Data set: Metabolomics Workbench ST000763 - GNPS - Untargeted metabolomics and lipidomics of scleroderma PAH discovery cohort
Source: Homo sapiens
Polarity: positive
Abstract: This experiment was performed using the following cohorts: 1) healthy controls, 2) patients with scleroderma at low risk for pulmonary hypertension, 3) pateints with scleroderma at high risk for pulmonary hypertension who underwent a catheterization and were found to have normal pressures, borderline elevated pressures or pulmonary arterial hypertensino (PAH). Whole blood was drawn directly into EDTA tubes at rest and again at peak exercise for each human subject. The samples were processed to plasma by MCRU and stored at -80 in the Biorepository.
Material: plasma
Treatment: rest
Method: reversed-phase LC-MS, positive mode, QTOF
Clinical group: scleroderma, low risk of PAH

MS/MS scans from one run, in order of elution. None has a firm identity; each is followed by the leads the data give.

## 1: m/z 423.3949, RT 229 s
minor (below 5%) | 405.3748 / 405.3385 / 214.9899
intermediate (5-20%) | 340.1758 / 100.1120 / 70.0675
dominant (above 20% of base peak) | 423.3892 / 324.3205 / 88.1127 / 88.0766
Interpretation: Fragments with one fitting formula: 100.1120 C6H14N+, 88.1127 C5H14N+, 88.0766 C4H10NO+. Candidate ion formulas, none certain: C26H51N2O2+ (43% of fragment height).

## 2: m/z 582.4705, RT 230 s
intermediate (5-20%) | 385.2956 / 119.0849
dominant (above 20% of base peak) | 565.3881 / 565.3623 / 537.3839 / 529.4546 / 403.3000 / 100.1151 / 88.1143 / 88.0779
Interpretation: Fragments with one fitting formula: 119.0849 C9H11+.

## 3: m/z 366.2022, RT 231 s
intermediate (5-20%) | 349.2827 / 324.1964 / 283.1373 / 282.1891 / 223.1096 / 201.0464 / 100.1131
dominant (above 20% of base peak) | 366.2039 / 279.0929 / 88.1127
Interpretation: Fragments with one fitting formula: 100.1131 C6H14N+, 88.1127 C5H14N+.

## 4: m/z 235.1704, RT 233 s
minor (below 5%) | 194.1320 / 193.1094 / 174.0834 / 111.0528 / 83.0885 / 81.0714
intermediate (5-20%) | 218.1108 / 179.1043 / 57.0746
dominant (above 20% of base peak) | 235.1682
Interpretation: Tentative composition C15H23O2+. This scan alone may not settle the call.

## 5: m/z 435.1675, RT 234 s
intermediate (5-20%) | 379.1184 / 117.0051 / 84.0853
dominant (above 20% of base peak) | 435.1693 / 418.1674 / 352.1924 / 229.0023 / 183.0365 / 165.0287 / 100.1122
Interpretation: Fragments with one fitting formula: 100.1122 C6H14N+.

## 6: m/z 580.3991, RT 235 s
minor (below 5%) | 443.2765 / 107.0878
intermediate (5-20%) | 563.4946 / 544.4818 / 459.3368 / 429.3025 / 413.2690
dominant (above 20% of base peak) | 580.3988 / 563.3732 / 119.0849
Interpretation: Neutral losses: NH3 to 563.3732. Candidate ion formulas, none certain: C36H54NO5+ (57% of fragment height). If right, neutral C36H50O5, [M+NH4]+. Under C36H54NO5+: peaks explained: 563.3732 C36H51O5+, 443.2765 C27H39O5+, 413.2690 C26H37O4+, 119.0849 C9H11+.

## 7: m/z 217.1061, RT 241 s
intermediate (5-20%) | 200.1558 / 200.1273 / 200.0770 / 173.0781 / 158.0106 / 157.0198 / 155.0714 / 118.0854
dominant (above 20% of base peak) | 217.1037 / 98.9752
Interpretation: Not annotated.

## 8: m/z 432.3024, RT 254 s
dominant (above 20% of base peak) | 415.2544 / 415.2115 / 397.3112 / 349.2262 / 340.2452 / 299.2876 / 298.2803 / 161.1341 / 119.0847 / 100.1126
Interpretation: Fragments with one fitting formula: 100.1126 C6H14N+.

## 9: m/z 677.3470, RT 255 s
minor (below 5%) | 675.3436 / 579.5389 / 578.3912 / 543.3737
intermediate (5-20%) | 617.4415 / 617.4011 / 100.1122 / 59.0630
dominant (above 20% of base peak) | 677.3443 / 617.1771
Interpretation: Fragments with one fitting formula: 100.1122 C6H14N+.

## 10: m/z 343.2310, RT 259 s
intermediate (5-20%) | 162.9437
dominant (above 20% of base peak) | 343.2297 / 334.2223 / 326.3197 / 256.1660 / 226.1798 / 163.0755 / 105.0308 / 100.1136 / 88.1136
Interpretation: Unassigned.

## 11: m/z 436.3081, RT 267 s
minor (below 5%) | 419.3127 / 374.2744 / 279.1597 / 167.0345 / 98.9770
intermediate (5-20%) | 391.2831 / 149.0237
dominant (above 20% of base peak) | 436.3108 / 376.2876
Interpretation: Neutral losses: C2H4O2 to 376.2876. Candidate ion formulas, none certain: C22H46NO5S+ (63% of fragment height). Under C22H46NO5S+: assigned ions: 376.2876 C20H42NO3S+, 374.2744 C20H40NO3S+.

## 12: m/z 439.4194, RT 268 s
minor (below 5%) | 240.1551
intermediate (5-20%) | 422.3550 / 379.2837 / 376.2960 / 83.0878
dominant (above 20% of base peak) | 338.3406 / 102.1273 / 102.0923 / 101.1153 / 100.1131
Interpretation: Fragments with one fitting formula: 102.1273 C6H16N+, 102.0923 C5H12NO+, 100.1131 C6H14N+.

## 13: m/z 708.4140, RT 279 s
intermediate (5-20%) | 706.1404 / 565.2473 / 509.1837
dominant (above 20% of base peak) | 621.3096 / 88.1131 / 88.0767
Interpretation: Fragments with one fitting formula: 88.1131 C5H14N+, 88.0767 C4H10NO+.

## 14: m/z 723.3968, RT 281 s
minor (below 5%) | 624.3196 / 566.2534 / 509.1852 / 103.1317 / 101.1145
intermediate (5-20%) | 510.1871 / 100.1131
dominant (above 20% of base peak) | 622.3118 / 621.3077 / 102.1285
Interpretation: Fragments with one fitting formula: 102.1285 C6H16N+, 100.1131 C6H14N+.

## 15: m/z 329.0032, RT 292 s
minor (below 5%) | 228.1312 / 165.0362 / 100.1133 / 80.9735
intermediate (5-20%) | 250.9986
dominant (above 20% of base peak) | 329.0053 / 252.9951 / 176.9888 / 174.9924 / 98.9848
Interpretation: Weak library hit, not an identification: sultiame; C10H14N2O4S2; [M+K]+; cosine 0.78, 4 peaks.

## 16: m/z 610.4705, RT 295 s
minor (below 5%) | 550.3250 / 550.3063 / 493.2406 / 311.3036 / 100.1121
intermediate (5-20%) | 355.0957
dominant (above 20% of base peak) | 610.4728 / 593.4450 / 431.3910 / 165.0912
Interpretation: Neutral losses: NH3 to 593.4450. Candidate ion formulas, none certain: C35H64NO7+ (64% of fragment height).

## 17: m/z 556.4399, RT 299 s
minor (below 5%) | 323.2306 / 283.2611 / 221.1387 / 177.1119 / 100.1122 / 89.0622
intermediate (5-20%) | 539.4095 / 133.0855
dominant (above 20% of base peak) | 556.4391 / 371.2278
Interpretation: Tentatively Octaethylene glycol monododecyl ether, CCCCCCCCCCCCOCCOCCOCCOCCOCCOCCOCCOCCO or a related isomer (C28H58O9, [M+NH4]+). Class: Organooxygen compounds.
Assigned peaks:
133.0855 C6H13O3+
177.1119 C8H17O4+
221.1387 C10H21O5+
371.2278 C16H35O9+
556.4391 precursor
Possible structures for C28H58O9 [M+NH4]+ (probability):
Octaethylene glycol monododecyl ether, CCCCCCCCCCCCOCCOCCOCCOCCOCCOCCOCCOCCO: 41%
not listed: 59%

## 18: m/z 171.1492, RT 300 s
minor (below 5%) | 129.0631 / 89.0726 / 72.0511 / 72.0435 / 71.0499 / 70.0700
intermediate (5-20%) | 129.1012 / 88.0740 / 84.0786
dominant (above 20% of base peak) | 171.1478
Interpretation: Ion C9H19N2O+, likely [M+H]+ of C9H18N2O; structure open.

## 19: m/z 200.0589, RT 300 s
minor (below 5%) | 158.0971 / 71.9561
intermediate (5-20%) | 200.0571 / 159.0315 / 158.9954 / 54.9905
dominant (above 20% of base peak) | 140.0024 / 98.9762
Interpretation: Likely calcium adduct ion: CaC7H14NO3+.

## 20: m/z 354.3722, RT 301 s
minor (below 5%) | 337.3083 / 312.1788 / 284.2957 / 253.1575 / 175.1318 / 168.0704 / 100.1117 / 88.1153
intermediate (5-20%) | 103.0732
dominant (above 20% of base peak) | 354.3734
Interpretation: Tentative composition C23H48NO+. This scan alone may not settle the call.

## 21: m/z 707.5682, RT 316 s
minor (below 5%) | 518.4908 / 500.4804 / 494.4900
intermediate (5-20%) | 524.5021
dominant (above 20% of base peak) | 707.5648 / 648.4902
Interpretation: Candidate ion formulas, none certain: C45H75N2O4+ (100% of fragment height).

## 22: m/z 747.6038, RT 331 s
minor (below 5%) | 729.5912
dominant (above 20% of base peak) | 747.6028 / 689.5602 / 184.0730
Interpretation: Candidate ion formulas, none certain: C46H84O5P+ (100% of fragment height).

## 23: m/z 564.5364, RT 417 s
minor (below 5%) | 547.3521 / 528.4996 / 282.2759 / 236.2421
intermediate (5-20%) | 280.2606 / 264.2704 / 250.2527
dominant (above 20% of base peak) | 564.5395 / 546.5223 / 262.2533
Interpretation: A weak lead: Cer 36:2;O2, C36H69NO3, [M+H]+.
Assigned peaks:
250.2527 C17H32N+
262.2533 C18H32N+
264.2704 C18H34N+
546.5223 C36H68NO2+ (H2O lost)
564.5395 precursor

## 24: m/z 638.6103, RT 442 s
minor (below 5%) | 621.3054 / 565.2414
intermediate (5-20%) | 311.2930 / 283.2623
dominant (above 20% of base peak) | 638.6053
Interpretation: Tentative composition C40H80NO4+.
Assigned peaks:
283.2623 C18H35O2+
311.2930 C20H39O2+
638.6053 precursor

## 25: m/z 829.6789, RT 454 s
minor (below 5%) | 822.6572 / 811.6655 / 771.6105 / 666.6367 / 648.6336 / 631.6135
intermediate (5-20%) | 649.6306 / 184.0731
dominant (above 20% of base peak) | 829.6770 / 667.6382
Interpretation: A weak lead: SM 42:2;O3, C47H93N2O7P, [M+H]+.
Assigned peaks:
184.0731 C5H15NO4P+
649.6306 C46H81O+
666.6367 C42H84NO4+
811.6655 C47H92N2O6P+ (H2O lost)
829.6770 precursor

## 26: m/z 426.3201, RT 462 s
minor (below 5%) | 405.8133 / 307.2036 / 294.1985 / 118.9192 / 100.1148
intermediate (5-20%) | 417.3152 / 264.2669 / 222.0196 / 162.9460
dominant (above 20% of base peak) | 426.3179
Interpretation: Neutral losses: C6H10O5 to 264.2669.

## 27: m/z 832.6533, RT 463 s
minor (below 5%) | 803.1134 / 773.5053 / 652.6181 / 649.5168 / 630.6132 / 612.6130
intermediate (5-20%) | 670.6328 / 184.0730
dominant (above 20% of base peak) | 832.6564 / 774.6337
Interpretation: A weak lead: PC O-42:5, C50H92NO7P, [M+H-H2O]+. This scan alone may not settle the call.
Assigned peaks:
184.0730 C5H15NO4P+
774.6337 C48H87O5P+•
832.6564 precursor

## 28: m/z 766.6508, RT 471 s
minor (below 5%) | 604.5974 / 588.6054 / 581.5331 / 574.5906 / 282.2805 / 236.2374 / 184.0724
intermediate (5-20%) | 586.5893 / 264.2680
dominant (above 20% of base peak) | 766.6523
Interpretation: Neutral losses: C6H10O5 to 604.5974, C6H12O6 to 586.5893.

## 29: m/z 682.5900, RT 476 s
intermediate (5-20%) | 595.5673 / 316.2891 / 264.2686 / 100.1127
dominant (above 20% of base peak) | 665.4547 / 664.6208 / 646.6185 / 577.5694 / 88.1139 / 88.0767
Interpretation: Fragments with one fitting formula: 100.1127 C6H14N+, 88.0767 C4H10NO+.

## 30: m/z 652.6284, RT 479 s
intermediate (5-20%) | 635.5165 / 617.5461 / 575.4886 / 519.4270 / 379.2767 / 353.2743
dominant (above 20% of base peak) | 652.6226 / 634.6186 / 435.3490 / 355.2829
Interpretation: Neutral losses: H2O to 634.6186.

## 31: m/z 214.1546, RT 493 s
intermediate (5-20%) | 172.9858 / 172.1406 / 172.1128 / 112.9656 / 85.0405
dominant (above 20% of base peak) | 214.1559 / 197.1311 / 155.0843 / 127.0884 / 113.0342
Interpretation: Tentative composition C10H20N3O2+. This ion alone may not settle the call.

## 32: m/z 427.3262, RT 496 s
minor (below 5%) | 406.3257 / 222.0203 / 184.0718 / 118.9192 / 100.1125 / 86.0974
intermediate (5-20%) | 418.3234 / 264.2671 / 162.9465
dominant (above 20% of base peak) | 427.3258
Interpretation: Fragments with one fitting formula: 100.1125 C6H14N+, 86.0974 C5H12N+.

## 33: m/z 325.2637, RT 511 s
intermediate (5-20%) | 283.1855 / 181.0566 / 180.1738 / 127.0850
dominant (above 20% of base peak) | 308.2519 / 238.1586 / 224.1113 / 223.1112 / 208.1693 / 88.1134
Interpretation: No confident match or formula.

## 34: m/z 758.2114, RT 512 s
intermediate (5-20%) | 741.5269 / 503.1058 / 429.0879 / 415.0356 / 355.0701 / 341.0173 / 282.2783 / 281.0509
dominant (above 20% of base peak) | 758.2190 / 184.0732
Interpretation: Candidate ion formulas, none certain: C32H40NO20+ (77% of fragment height).
